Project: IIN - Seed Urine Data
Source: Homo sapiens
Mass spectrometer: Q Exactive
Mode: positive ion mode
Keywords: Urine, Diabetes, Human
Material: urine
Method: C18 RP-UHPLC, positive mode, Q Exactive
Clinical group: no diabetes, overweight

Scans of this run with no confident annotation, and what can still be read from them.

{"title": 1, "precursor": 547.2502, "z": "1+", "rtSec": 243, "moz": [547.2535, 372.2215, 371.2168, 336.1846, 335.1869, 299.2363, 274.2254, 257.1891, 256.2143, 255.2104, 237.1123, 216.1818, 199.0214, 198.0846, 197.0806, 181.0108, 159.1173, 153.1237, 141.0179, 123.1166, 83.0858, 61.0401], "RelativeIntensity": [5, 4, 52, 3, 4, 4, 5, 4, 12, 5, 3, 3, 13, 23, 100, 3, 5, 3, 4, 3, 4, 4], "ann": ["C27H40NaO10+ precursor", "", "", "", "", "", "", "C18H25O+", "", "C19H27+", "", "", "C6H8NaO6+", "", "C10H13O4+", "", "C12H15+", "", "", "", "", ""]}
Call: Tentative composition C27H40NaO10+. This ion alone may not settle the call.

{"title": 2, "precursor": 532.3121, "z": "1+", "rtSec": 250, "moz": [356.2797, 338.2687, 320.2587, 303.2303, 278.2194, 277.2156, 241.1956, 167.1066, 149.0958, 147.1167, 135.1165, 123.1169, 121.1011, 109.1011, 107.0855, 95.0856, 93.0700, 81.0701, 69.0702, 67.0547, 62.0605, 61.0400], "RelativeIntensity": [25, 20, 43, 11, 29, 100, 11, 50, 40, 22, 20, 11, 35, 23, 35, 23, 12, 25, 11, 19, 59, 25], "ann": ["C20H38NO4+", "C20H36NO3+", "C20H34NO2+", "C20H31O2+", "", "C18H29O2+", "C18H25+", "C10H15O2+", "C10H13O+", "C11H15+", "C10H15+", "C9H15+", "C9H13+", "C8H13+", "C8H11+", "C7H11+", "C7H9+", "C6H9+", "C5H9+", "C5H7+", "C2H8NO+", ""]}
Call: Tentative composition C26H46NO10+.

{"title": 3, "precursor": 237.1482, "z": "1+", "rtSec": 251, "moz": [237.1488, 219.1369, 201.1275, 191.1427, 177.1270, 177.0296, 173.1326, 172.9812, 170.9843, 159.1167, 154.9709, 152.9736, 135.0802, 135.0076, 121.0646, 116.9970, 109.1012, 107.0853, 98.9864, 95.0855, 93.0699, 81.0699], "RelativeIntensity": [57, 59, 35, 39, 81, 100, 45, 39, 37, 32, 57, 41, 37, 55, 37, 55, 48, 41, 46, 56, 32, 42], "ann": ["C14H21O3+ precursor", "C14H19O2+ (loss of H2O)", "C14H17O+ (loss of 2 H2O)", "C13H19O+ (loss of CH2O2)", "C12H17O+ (loss of C2H4O2)", "", "C13H17+ (loss of CH2O2 + H2O)", "", "", "C12H15+ (loss of C2H6O3)", "", "", "C9H11O+", "", "C8H9O+", "", "C8H13+", "C8H11+", "", "C7H11+", "C7H9+", "C6H9+"]}
Call: Tentative composition C14H21O3+.

{"title": 4, "precursor": 556.3090, "z": "1+", "rtSec": 256, "moz": [390.2406, 380.2769, 363.1471, 325.0298, 305.1858, 265.1544, 180.1018, 166.0865, 114.0662, 70.9087], "RelativeIntensity": [7, 100, 5, 4, 17, 26, 33, 5, 7, 3], "ann": ["", "C20H39NNaO4+", "", "", "", "", "C10H14NO2+", "C9H12NO2+", "", ""]}
Call: Ion C26H47NNaO10+, likely [M+Na]+ of C26H47NO10; structure open. This ion alone may not settle the call.

{"title": 5, "precursor": 262.2372, "z": "1+", "rtSec": 262, "moz": [262.2373, 245.1562, 215.2194, 214.2165, 167.1429, 149.1326, 133.1011, 122.0814, 121.1010, 118.0863, 107.0852, 105.0699, 97.0651, 93.0697, 88.0757, 86.0602, 83.0857, 74.0602, 69.0701, 61.0110, 57.0703, 56.0499], "RelativeIntensity": [100, 16, 2, 40, 10, 9, 15, 7, 2, 4, 2, 2, 2, 2, 5, 2, 2, 7, 2, 4, 6, 5], "ann": ["C14H32NO3+ precursor", "", "", "C13H28NO+ (loss of CH4O2)", "C11H19O+ (loss of C3H13NO2)", "C11H17+", "C10H13+", "C4H12NO3+", "C9H13+", "C5H12NO2+", "C8H11+", "C8H9+", "C6H9O+", "C7H9+", "C4H10NO+", "C4H8NO+", "C6H11+", "C3H8NO+", "C5H9+", "", "C4H9+", "C3H6N+"]}
Call: Tentative composition C14H32NO3+. This ion alone may not settle the call.

{"title": 6, "precursor": 322.2731, "z": "1+", "rtSec": 284, "moz": [135.1164, 131.0857, 123.1172, 116.0155, 109.1010, 107.0856, 95.0854, 93.0699, 81.0699, 67.0545, 62.0604], "RelativeIntensity": [7, 6, 10, 6, 8, 11, 31, 10, 14, 7, 100], "ann": ["C10H15+", "C10H11+", "C9H15+", "", "C8H13+", "C8H11+", "C7H11+", "C7H9+", "C6H9+", "C5H7+", "C2H8NO+"]}
Call: A weak lead: NAE 18:3, C20H35NO2, [M+H]+.

{"title": 7, "precursor": 188.0915, "z": "1+", "rtSec": 302, "moz": [188.0918, 170.1175, 170.0813, 147.0249, 146.0810, 142.1225, 142.0864, 135.0076, 128.1069, 128.0704, 123.0799, 119.0305, 116.9971, 114.0914, 114.0550, 100.0757, 88.0215, 86.9557, 84.9598, 84.0445, 83.0492, 81.0335], "RelativeIntensity": [82, 24, 30, 38, 41, 9, 18, 17, 19, 42, 15, 10, 15, 9, 100, 38, 20, 9, 23, 20, 9, 27], "ann": ["C8H14NO4+ precursor", "", "C8H12NO3+ (loss of H2O)", "", "C6H12NO3+ (loss of C2H2O)", "", "C7H12NO2+ (loss of CH2O2)", "", "", "C6H10NO2+ (loss of C2H4O2)", "", "", "", "C6H12NO+ (loss of C2H2O3)", "C5H8NO2+ (loss of C3H6O2)", "C5H10NO+ (loss of C3H4O3)", "", "", "", "C4H6NO+", "C5H7O+", "C5H5O+"]}
Call: Ion C8H14NO4+, likely [M+H]+ of C8H13NO4; structure open.

{"title": 8, "precursor": 412.2145, "z": "1+", "rtSec": 342, "moz": [335.0556, 295.7849, 201.0534, 189.1630, 164.0377, 133.1009, 122.0270, 119.0853, 76.0215], "RelativeIntensity": [10, 8, 8, 9, 67, 8, 100, 14, 10], "ann": ["", "", "", "C14H21+", "C5H10NO3S+", "C10H13+", "C3H8NO2S+", "C9H11+", "C2H6NS+"]}
Call: Ion C21H34NO5S+, likely [M+H]+ of C21H33NO5S; structure open.
Structure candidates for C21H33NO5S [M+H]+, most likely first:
CCCCCCCC=CC=CC=CC(CC(=O)O)SCC(NC(C)=O)C(=O)O (in silico): 0.14
CCCCCC=CC=CC=CC(CCCC(=O)O)SCC(NC(C)=O)C(=O)O (in silico): 0.03
not listed: 0.83

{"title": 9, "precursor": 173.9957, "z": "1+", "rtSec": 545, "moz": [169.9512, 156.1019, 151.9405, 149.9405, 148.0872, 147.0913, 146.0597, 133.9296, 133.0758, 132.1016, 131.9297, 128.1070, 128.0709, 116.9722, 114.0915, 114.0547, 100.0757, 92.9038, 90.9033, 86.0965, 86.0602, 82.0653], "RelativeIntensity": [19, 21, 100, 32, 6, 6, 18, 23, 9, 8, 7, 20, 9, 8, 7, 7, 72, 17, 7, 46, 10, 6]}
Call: Unknown.

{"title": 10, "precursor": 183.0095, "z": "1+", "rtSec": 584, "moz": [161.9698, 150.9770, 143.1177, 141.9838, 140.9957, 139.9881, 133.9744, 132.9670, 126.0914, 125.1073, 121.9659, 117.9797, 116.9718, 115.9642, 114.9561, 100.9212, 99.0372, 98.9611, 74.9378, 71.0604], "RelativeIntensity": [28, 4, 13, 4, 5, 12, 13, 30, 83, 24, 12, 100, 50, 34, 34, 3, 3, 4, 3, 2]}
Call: Reads as inorganic or metal-containing ion.

{"title": 11, "precursor": 169.0969, "z": "1+", "rtSec": 704, "moz": [169.0968, 150.1027, 128.0816, 127.1226, 127.0976, 127.0865, 127.0613, 126.1024, 126.0772, 126.0661, 123.0914, 110.0963, 110.0598, 109.0761, 86.0601, 85.0759, 85.0398, 84.0557, 83.0603, 69.0701, 68.0498, 59.0608], "RelativeIntensity": [75, 19, 28, 47, 30, 54, 33, 55, 100, 52, 21, 20, 50, 73, 52, 27, 19, 62, 21, 20, 18, 80], "ann": ["C8H13N2O2+ precursor", "", "", "", "", "C6H11N2O+ (loss of C2H2O)", "", "", "", "", "C7H11N2+ (loss of CH2O2)", "C7H12N+ (loss of CHNO2)", "C6H8NO+ (loss of C2H5NO)", "C6H9N2+ (loss of C2H4O2)", "C4H8NO+ (loss of C4H5NO)", "C4H9N2+ (loss of C4H4O2)", "C3H5N2O+ (loss of C5H8O)", "", "C4H7N2+ (loss of C4H6O2)", "C5H9+", "C4H6N+", "C2H7N2+"]}
Call: Ion formula C8H13N2O2+; adduct and structure open.

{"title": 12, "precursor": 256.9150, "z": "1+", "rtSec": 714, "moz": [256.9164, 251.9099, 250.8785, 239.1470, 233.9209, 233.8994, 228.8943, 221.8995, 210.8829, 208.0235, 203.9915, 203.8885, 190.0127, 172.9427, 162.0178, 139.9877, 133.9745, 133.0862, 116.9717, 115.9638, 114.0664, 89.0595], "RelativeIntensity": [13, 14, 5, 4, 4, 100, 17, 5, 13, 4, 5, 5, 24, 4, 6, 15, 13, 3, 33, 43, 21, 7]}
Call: Reads as inorganic or metal-containing ion.
